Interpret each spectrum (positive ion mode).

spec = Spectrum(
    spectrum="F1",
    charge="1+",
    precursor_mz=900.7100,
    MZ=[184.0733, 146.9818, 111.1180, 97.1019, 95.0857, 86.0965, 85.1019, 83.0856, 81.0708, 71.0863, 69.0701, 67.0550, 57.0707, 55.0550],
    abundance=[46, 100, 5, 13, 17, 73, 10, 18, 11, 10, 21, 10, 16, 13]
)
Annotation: Small ions: 97.1019 C7H13+, 95.0857 C7H11+, 86.0965 C5H12N+, 85.1019 C6H13+, 83.0856 C6H11+, 81.0708 C6H9+, 71.0863 C5H11+, 69.0701 C5H9+, 67.0550 C5H7+, 57.0707 C4H9+, 55.0550 C4H7+. RT = 7.0 min

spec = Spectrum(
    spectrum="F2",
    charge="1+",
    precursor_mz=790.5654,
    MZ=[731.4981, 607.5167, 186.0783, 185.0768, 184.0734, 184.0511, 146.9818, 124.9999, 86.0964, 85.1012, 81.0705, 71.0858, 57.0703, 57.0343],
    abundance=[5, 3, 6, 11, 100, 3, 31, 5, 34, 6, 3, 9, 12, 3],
    label=["C41H73NaO7P+", "", "", "", "", "", "C2H5NaO4P+", "", "C5H12N+", "C6H13+", "", "C5H11+", "C4H9+", ""]
)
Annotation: Tentative composition C44H82NNaO7P+. Likely class: Glycerophospholipids. (p = 0.56). RT = 7.6 min

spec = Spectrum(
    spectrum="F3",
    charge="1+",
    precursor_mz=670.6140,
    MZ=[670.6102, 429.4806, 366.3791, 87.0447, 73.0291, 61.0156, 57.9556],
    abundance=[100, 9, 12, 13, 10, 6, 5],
    label=["C42H81NNaO3+ precursor", "", "", "C4H7O2+", "C3H5O2+", "", ""]
)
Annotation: A weak lead: Cer 42:2;O2, C42H81NO3, [M+Na]+. Another ion of the same compound would help confirm this. (p = 0.58). RT = 6.5 min

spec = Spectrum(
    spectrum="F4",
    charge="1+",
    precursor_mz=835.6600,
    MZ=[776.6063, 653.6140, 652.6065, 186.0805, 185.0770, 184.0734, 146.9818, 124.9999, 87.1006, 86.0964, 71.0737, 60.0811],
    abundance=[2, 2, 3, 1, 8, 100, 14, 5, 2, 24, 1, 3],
    label=["", "", "", "", "", "", "C2H5NaO4P+", "", "", "C5H12N+", "", ""]
)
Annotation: Tentative composition C47H93N2NaO6P+. (p = 0.69). RT = 6.7 min

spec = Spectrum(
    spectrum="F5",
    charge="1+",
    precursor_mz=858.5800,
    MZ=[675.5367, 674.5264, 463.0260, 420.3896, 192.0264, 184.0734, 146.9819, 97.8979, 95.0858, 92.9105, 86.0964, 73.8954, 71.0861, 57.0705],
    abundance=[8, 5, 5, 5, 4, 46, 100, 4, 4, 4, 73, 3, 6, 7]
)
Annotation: Small ions: 86.0964 C5H12N+, 71.0861 C5H11+, 57.0705 C4H9+. RT = 7.6 min

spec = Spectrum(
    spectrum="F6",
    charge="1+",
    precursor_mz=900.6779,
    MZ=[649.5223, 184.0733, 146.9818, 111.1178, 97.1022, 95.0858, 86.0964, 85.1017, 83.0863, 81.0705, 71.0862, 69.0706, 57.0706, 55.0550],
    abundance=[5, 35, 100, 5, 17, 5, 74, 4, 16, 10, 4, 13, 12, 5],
    label=["", "", "C2H5NaO4P+", "C8H15+", "", "C7H11+", "C5H12N+", "C6H13+", "C6H11+", "C6H9+", "C5H11+", "C5H9+", "C4H9+", "C4H7+"]
)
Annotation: Probably PC O-44:5, C52H96NO7P, as [M+Na]+. Another ion of the same compound would help confirm this. (p = 0.76). RT = 7.6 min

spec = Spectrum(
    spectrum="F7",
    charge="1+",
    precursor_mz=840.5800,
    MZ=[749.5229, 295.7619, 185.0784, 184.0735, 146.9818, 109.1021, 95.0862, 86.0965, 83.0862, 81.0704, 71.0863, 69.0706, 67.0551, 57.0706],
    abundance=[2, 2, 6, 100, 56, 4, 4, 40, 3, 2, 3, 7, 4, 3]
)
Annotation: Small ions: 86.0965 C5H12N+, 69.0706 C5H9+. RT = 6.9 min

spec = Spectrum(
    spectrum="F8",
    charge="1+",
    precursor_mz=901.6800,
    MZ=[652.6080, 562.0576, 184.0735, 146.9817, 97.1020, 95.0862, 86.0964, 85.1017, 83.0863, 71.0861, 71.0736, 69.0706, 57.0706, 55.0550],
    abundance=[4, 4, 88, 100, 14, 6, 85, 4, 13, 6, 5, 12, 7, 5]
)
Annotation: Small ions: 97.1020 C7H13+, 95.0862 C7H11+, 86.0964 C5H12N+, 83.0863 C6H11+, 71.0861 C5H11+, 69.0706 C5H9+, 57.0706 C4H9+, 55.0550 C4H7+. RT = 7.4 min

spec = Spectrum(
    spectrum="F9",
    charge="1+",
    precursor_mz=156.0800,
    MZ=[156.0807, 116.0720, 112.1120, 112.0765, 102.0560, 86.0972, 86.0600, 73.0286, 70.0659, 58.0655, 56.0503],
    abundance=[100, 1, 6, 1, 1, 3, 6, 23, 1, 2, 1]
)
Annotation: No confident match or formula. RT = 7.5 min

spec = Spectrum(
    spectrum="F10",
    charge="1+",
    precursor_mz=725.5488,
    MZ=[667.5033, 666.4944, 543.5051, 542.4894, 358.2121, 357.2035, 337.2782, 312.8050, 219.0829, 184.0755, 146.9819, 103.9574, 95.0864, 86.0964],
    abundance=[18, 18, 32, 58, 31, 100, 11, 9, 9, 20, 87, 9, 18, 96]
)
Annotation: Small ions: 95.0864 C7H11+, 86.0964 C5H12N+. RT = 6.8 min

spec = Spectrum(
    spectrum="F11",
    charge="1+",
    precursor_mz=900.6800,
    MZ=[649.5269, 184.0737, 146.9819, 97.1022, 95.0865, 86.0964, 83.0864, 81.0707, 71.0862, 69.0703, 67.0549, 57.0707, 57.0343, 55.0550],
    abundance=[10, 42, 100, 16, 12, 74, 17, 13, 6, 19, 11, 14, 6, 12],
    label=["C38H75NaO4P+", "", "C2H5NaO4P+", "", "C7H11+", "C5H12N+", "C6H11+", "C6H9+", "C5H11+", "C5H9+", "C5H7+", "C4H9+", "C3H5O+", "C4H7+"]
)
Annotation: Probably PC O-44:5, C52H96NO7P, as [M+Na]+. Another ion of the same compound would help confirm this. (p = 0.83). RT = 6.5 min

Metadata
Species: Homo sapiens
Mass spectrometer: Q Exactive
Preparation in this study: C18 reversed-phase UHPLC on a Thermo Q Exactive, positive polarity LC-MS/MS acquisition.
Material: blood plasma
Method: C18 RP-UHPLC, positive mode, Q Exactive
Dataset: ONR HumanStudy
